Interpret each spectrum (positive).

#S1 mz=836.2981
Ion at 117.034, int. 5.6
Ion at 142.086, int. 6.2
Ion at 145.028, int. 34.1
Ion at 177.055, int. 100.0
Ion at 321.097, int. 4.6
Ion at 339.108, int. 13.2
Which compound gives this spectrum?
Tentative composition C36H50N7O12S2+. This ion alone may not settle the call. Estimated probability 0.52. Elutes at 8.0 min.
Peak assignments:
- 142.086 = C7H12NO2+
- 117.034 = C8H5O+

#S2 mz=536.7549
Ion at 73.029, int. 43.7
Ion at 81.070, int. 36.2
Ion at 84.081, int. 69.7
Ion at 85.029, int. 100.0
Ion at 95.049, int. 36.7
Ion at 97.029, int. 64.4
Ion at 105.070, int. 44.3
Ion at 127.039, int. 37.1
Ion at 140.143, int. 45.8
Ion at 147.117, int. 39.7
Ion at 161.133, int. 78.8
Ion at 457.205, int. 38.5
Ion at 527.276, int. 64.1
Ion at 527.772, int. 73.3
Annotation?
Small ions: 161.133 C12H17+, 147.117 C11H15+, 140.143 C9H18N+, 105.070 C8H9+, 97.029 C5H5O2+, 95.049 C6H7O+, 85.029 C4H5O2+, 84.081 C5H10N+, 81.070 C6H9+, 73.029 C3H5O2+. Commonly read as 84.081 (lysine or pipecolate immonium), though other structures fit. Elutes at 8.7 min.

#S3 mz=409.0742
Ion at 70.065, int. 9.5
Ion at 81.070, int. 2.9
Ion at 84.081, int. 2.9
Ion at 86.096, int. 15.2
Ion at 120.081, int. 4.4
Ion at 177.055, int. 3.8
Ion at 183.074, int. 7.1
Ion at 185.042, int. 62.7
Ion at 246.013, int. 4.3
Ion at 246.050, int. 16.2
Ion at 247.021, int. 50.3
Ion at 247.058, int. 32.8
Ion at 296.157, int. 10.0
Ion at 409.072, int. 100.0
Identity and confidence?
Precursor loses C6H10O5 to 247.021. Small ions: 120.081 C8H10N+, 86.096 C5H12N+, 70.065 C4H8N+. Commonly read as 86.096 (leucine or isoleucine immonium), 70.065 (proline immonium), though other structures fit. Elutes at 8.1 min.

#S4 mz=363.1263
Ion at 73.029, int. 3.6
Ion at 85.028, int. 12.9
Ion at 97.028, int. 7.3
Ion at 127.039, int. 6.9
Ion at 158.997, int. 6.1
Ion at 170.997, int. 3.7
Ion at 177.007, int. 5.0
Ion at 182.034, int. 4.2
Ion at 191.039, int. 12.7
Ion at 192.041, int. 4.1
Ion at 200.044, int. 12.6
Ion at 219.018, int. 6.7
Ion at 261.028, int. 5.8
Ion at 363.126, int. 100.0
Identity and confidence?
Reads as calcium adduct ion (CaC13H27N2O5S+). Estimated probability 0.63. Elutes at 1.6 min.

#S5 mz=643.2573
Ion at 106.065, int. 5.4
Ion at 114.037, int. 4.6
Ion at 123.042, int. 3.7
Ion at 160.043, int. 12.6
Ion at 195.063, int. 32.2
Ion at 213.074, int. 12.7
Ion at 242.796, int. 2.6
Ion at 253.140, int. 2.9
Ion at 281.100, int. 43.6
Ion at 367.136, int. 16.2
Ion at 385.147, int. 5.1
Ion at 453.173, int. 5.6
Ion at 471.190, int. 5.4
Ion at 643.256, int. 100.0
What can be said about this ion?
[M+Na]+ of C28H44O15, probably CC(O)CC(=O)OC(C)CC(=O)OC(C)CC(=O)OC(C)CC(=O)OC(C)CC(=O)OC(C)CC(=O)OC(C)CC(=O)O. Class: Carboxylic acids and derivatives. Estimated probability 0.76. Elutes at 10.5 min.
Possible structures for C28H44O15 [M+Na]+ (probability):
- CC(O)CC(=O)OC(C)CC(=O)OC(C)CC(=O)OC(C)CC(=O)OC(C)CC(=O)OC(C)CC(=O)OC(C)CC(=O)O: 76%
- something else: 24%
Peak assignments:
- 643.256 = C28H44NaO15+ (precursor)
- 385.147 = C16H26NaO9+
- 367.136 = C16H24NaO8+
- 281.100 = C12H18NaO6+
- 253.140 = C12H22NaO4+
- 213.074 = C8H14NaO5+
- 195.063 = C8H12NaO4+
- 123.042 = C5H8NaO2+

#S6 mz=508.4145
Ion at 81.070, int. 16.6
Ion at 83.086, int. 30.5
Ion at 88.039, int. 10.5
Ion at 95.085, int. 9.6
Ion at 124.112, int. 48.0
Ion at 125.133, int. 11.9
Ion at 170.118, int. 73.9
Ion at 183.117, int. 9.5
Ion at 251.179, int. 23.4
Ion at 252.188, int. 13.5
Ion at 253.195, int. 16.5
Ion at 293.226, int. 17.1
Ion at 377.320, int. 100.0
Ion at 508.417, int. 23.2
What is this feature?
Ranked ion formulas (unconfirmed): C34H54NO2+, score 0.81. If C34H54NO2+: assigned ions: 377.320 C28H41+, 293.226 C22H29+, 253.195 C19H25+, 251.179 C19H23+, 183.117 C14H15+, 170.118 C9H16NO2+, 125.133 C9H17+, 124.112 C8H14N+, 95.085 C7H11+, 88.039 C3H6NO2+, 83.086 C6H11+, 81.070 C6H9+. Elutes at 11.5 min.

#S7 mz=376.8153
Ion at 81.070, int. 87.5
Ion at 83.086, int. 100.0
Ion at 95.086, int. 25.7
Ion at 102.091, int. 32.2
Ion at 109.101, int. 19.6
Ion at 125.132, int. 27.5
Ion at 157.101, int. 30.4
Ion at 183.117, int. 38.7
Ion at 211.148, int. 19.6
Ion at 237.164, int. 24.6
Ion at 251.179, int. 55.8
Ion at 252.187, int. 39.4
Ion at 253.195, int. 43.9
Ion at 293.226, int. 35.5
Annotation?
Small ions: 157.101 C12H13+, 125.132 C9H17+, 109.101 C8H13+, 95.086 C7H11+, 83.086 C6H11+, 81.070 C6H9+. Elutes at 10.5 min.

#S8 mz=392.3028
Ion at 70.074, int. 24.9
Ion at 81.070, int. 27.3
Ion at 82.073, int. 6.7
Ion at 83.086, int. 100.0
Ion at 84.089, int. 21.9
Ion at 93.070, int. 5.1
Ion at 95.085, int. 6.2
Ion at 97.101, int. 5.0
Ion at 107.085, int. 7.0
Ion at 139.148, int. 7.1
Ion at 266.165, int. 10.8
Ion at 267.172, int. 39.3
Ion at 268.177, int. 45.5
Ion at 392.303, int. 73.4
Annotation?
Small ions: 139.148 C10H19+, 107.085 C8H11+, 97.101 C7H13+, 95.085 C7H11+, 93.070 C7H9+, 83.086 C6H11+, 81.070 C6H9+. Elutes at 11.9 min.

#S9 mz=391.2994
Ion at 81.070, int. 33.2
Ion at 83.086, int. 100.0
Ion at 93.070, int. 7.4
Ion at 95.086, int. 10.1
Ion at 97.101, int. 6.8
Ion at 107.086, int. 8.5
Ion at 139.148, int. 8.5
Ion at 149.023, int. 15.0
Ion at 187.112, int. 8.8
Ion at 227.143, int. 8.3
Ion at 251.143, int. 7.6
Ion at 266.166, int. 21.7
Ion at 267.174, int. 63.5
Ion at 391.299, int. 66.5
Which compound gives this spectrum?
Tentative composition C28H39O+. Estimated probability 0.53. Elutes at 12.1 min.
Peak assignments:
- 391.299 = C28H39O+ (precursor)
- 267.174 = C19H23O+
- 266.166 = C19H22O+•
- 251.143 = C18H19O+
- 227.143 = C16H19O+
- 187.112 = C13H15O+
- 139.148 = C10H19+
- 107.086 = C8H11+
- 97.101 = C7H13+
- 95.086 = C7H11+
- 93.070 = C7H9+
- 83.086 = C6H11+
- 81.070 = C6H9+

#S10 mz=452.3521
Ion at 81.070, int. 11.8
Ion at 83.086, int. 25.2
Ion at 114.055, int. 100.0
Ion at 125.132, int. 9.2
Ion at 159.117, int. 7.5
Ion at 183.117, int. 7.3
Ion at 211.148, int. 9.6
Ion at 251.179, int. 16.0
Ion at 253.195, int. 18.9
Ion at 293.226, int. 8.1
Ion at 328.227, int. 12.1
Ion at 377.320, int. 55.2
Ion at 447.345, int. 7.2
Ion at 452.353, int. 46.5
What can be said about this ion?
Tentative composition C30H46NO2+. This ion alone may not settle the call. Estimated probability 0.59. Elutes at 12.1 min.
Peak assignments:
- 452.353 = C30H46NO2+ (precursor)
- 377.320 = C28H41+ loss of C2H5NO2
- 328.227 = C21H30NO2+
- 293.226 = C22H29+
- 253.195 = C19H25+
- 251.179 = C19H23+
- 211.148 = C16H19+
- 183.117 = C14H15+
- 159.117 = C12H15+
- 125.132 = C9H17+
- 114.055 = C5H8NO2+
- 83.086 = C6H11+
- 81.070 = C6H9+

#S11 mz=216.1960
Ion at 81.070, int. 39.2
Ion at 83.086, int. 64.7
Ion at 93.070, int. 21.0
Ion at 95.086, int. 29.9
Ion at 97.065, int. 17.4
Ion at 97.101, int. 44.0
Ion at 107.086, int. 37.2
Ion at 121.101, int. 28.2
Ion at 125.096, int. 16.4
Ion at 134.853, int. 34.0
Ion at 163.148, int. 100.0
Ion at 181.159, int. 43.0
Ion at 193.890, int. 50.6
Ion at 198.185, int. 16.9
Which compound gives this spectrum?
Ion C12H26NO2+, likely [M+H]+ of C12H25NO2; structure open. Estimated probability 0.87. Elutes at 9.7 min.
Possible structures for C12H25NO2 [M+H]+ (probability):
- 12-hydroxydodecanamide, NC(=O)CCCCCCCCCCCO: 16%
- 12-Aminododecanoic acid, NCCCCCCCCCCCC(=O)O: 4%
- something else: 80%
Peak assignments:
- 198.185 = C12H24NO+ loss of H2O
- 181.159 = C12H21O+ loss of H2O + NH3
- 163.148 = C12H19+ loss of 2 H2O + NH3
- 121.101 = C9H13+ loss of C3H13NO2
- 107.086 = C8H11+
- 97.101 = C7H13+
- 97.065 = C6H9O+
- 95.086 = C7H11+
- 93.070 = C7H9+
- 83.086 = C6H11+
- 81.070 = C6H9+

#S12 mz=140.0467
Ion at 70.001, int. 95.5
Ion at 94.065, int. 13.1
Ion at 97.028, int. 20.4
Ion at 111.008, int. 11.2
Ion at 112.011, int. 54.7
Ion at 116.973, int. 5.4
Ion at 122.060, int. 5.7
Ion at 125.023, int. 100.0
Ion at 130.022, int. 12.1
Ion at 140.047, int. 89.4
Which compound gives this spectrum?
Composition C3H11NO3P+; not identified further. Elutes at 5.3 min.

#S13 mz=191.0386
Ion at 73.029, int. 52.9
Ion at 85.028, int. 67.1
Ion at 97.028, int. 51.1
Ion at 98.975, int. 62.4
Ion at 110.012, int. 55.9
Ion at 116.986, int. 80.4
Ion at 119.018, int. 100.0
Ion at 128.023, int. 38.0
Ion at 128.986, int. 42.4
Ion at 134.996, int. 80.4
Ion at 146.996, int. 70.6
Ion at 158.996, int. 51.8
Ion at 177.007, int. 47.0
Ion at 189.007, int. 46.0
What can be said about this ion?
Small ions: 85.028 C4H5O2+, 73.029 C3H5O2+. Elutes at 1.5 min.

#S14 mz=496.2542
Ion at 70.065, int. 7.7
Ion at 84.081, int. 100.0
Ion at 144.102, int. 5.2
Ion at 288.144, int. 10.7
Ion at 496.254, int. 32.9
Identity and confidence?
Tentative composition C25H38NO9+. Estimated probability 0.51. Elutes at 7.9 min.
Peak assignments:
- 496.254 = C25H38NO9+ (precursor)
- 288.144 = C13H22NO6+
- 144.102 = C7H14NO2+
- 84.081 = C5H10N+
- 70.065 = C4H8N+

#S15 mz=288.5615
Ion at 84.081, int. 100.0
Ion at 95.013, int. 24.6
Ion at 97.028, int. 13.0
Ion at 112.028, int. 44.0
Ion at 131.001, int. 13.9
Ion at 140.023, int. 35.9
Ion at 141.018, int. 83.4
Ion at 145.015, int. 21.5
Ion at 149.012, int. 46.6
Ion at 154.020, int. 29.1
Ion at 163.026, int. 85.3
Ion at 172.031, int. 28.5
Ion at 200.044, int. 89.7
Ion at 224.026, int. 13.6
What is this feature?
Small ions: 84.081 C5H10N+. Commonly read as 84.081 (lysine or pipecolate immonium), though other structures fit. Elutes at 2.1 min.

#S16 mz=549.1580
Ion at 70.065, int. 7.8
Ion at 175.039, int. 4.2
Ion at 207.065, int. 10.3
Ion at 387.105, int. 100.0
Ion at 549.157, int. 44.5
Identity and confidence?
Tentative composition C24H30NaO13+. Estimated probability 0.81. Elutes at 8.0 min.
Peak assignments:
- 549.157 = C24H30NaO13+ (precursor)
- 387.105 = C18H20NaO8+
- 207.065 = C11H11O4+
- 175.039 = C10H7O3+

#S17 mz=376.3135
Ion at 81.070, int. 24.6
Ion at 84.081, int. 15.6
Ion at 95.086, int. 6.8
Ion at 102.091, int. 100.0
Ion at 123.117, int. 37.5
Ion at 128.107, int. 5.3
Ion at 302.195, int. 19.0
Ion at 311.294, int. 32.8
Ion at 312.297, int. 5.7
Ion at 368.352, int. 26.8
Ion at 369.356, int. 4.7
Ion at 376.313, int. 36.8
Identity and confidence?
Small ions: 123.117 C9H15+, 95.086 C7H11+, 84.081 C5H10N+, 81.070 C6H9+. Commonly read as 84.081 (lysine or pipecolate immonium), though other structures fit. Elutes at 10.5 min.

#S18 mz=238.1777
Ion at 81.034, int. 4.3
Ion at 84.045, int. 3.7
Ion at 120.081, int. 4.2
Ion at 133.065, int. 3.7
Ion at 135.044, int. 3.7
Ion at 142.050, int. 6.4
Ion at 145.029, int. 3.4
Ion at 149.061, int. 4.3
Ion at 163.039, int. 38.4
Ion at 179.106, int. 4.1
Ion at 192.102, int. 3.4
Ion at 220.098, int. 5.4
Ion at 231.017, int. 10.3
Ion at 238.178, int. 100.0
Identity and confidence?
Composition C12H25NNaO2+; not identified further. This ion alone may not settle the call. Elutes at 9.8 min.

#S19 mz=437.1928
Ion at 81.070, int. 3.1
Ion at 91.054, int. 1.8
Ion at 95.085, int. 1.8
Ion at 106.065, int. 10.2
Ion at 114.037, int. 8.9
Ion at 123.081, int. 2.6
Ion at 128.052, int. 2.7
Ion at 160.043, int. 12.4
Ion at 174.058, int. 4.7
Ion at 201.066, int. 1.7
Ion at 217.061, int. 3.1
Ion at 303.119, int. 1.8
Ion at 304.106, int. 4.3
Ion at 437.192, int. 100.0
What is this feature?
Small ions: 123.081 C8H11O+, 106.065 C7H8N+, 95.085 C7H11+, 91.054 C7H7+, 81.070 C6H9+. Ranked ion formulas (unconfirmed): C22H33N2O3S2+, score 0.09. Elutes at 11.6 min.

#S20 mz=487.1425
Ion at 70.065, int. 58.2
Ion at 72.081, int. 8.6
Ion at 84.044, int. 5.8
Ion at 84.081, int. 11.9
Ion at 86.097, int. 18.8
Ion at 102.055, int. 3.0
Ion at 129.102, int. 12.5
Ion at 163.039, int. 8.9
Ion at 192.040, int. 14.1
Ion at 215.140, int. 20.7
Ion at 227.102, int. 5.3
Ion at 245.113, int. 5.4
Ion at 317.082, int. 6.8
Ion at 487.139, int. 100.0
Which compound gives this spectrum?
Precursor loses C12H20O10 to 163.039. Small ions: 102.055 C4H8NO2+, 86.097 C5H12N+, 84.081 C5H10N+, 84.044 C4H6NO+, 72.081 C4H10N+, 70.065 C4H8N+. Commonly read as 86.097 (leucine or isoleucine immonium), 84.081 (lysine or pipecolate immonium), 70.065 (proline immonium), though other structures fit. Elutes at 7.6 min.

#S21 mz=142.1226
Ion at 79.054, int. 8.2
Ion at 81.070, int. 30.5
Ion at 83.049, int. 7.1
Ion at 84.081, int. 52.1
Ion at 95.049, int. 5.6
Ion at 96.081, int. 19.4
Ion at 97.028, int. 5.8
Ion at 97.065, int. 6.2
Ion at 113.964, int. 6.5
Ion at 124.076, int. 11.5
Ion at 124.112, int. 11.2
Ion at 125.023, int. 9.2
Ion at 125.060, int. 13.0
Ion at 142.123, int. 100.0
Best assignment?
Ion C8H16NO+, likely [M+H]+ of C8H15NO; structure open. Estimated probability 0.70. Elutes at 6.0 min.
Possible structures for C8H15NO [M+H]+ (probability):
- Hygrine, CC(=O)CC1CCCN1C: 25%
- Pelletierine, CC(=O)CC1CCCCN1: 10%
- something else: 65%
Peak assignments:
- 142.123 = C8H16NO+ (precursor)
- 124.112 = C8H14N+ loss of H2O
- 97.065 = C6H9O+ loss of C2H7N
- 96.081 = C6H10N+ loss of C2H6O
- 84.081 = C5H10N+ loss of C3H6O
- 83.049 = C5H7O+ loss of C3H9N
- 81.070 = C6H9+ loss of C2H7NO
- 79.054 = C6H7+ loss of C2H9NO

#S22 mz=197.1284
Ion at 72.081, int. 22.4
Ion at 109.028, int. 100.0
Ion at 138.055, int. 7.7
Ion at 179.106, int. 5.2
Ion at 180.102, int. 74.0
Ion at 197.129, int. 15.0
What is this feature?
Tentatively N-(4-aminobutyl)-2-methylfuran-3-carboxamide, Cc1occc1C(=O)NCCCCN or a related isomer (C10H16N2O2, [M+H]+). Class: Furans. Estimated probability 0.51. Elutes at 5.8 min.
Possible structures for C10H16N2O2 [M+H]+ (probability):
- N-(4-aminobutyl)-2-methylfuran-3-carboxamide, Cc1occc1C(=O)NCCCCN: 42%
- N-(4-aminobutyl)-5-methylfuran-3-carboxamide, Cc1cc(C(=O)NCCCCN)co1: 17%
- something else: 41%
Peak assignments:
- 197.129 = C10H17N2O2+ (precursor)
- 180.102 = C10H14NO2+ loss of NH3
- 138.055 = C7H8NO2+ loss of C3H9N
- 109.028 = C6H5O2+ loss of C4H12N2
- 72.081 = C4H10N+

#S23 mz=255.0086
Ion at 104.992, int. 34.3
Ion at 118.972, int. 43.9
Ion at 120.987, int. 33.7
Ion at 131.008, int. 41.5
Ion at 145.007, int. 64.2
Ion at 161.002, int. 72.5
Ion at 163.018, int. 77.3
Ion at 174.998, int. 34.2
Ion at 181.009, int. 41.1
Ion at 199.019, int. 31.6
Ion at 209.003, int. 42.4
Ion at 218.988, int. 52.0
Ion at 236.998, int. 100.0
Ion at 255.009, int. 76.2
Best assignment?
Precursor loses H2O to 236.998, 2 H2O to 218.988, CH2O2 to 209.003, C2H2O3 to 181.009. Elutes at 3.2 min.

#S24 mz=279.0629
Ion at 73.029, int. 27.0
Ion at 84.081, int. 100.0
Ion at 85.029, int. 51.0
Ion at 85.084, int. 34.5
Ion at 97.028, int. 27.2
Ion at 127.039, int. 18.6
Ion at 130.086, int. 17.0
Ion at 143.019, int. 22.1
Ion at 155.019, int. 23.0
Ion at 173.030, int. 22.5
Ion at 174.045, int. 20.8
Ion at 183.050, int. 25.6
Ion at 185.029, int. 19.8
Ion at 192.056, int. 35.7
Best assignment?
Small ions: 130.086 C6H12NO2+, 127.039 C6H7O3+, 85.029 C4H5O2+, 84.081 C5H10N+, 73.029 C3H5O2+. Commonly read as 84.081 (lysine or pipecolate immonium), though other structures fit. Elutes at 1.4 min.

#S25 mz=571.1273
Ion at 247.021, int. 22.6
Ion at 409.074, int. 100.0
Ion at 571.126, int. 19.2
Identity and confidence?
Precursor loses C6H10O5 to 409.074, C12H20O10 to 247.021. Elutes at 7.6 min.

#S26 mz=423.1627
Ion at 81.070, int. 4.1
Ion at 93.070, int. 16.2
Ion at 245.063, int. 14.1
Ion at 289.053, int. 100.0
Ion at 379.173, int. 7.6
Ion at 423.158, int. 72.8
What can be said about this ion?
Small ions: 93.070 C7H9+. Ranked ion formulas (unconfirmed): C19H28NaO9+, score 0.22. Elutes at 10.5 min.

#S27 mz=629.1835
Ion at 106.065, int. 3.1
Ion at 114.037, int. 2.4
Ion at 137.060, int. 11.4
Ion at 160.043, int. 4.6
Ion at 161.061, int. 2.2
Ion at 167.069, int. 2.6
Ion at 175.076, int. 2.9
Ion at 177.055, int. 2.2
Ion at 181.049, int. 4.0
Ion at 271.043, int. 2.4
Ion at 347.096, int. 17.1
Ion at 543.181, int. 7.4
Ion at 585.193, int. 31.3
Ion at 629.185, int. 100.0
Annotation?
Tentative composition C29H34NaO14+. Estimated probability 0.73. Elutes at 9.5 min.
Peak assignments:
- 629.185 = C29H34NaO14+ (precursor)
- 585.193 = C28H34NaO12+ loss of CO2
- 543.181 = C26H32NaO11+ loss of C3H2O3
- 271.043 = C9H12NaO8+
- 181.049 = C9H9O4+
- 177.055 = C10H9O3+
- 161.061 = C10H9O2+
- 137.060 = C8H9O2+

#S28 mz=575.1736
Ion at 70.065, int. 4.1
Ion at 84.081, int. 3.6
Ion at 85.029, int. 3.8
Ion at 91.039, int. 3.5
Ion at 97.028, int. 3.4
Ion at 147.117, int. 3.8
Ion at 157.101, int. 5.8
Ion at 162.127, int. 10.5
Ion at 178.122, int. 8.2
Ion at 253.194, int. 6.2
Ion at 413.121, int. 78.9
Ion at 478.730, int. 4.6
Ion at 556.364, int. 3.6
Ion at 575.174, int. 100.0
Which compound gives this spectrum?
Precursor loses C6H10O5 to 413.121. Small ions: 162.127 C11H16N+, 157.101 C12H13+, 70.065 C4H8N+. Elutes at 8.3 min.

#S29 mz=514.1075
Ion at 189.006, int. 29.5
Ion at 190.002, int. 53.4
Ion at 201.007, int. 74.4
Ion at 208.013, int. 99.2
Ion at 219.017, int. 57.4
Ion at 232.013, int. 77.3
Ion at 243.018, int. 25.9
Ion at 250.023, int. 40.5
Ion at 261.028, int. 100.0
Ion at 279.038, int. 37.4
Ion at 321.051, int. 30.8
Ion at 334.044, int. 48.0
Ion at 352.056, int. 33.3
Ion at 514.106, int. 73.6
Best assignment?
Precursor loses C6H10O5 to 352.056, C6H12O6 to 334.044, C12H20O10 to 190.002. Ranked ion formulas (unconfirmed): C14H30NO15P2+, score 0.16. Elutes at 1.5 min.

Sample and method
Sample origin: Solanum lycopersicum
Mass spectrometer: Q Exactive
Time: 2 days post planting
Method: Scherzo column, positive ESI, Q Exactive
Material: Seedling
Extract: methanol-water (1:1)
Study: Tomato Endophyte Positive Mode
